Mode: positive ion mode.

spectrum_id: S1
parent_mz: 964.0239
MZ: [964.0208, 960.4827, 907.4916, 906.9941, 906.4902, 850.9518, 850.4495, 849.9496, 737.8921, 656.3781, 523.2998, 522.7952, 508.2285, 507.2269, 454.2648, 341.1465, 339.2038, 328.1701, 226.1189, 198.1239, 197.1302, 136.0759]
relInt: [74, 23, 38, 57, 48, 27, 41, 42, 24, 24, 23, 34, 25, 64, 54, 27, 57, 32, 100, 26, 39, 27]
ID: Fragments with one fitting formula: 136.0759 C8H10NO+. Retention time: 4.4 min.

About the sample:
Organism: Homo sapiens
Mass spectrometer: maXis
Preparation in this study: Milk extracted with ethanol; C18 reversed-phase UPLC on a Bruker maXis Impact, positive mode LC-MS/MS.
Study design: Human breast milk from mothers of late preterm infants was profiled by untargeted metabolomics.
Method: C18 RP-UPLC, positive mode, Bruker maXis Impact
Clinical group: healthy
Material: breast milk
Extract: ethanol
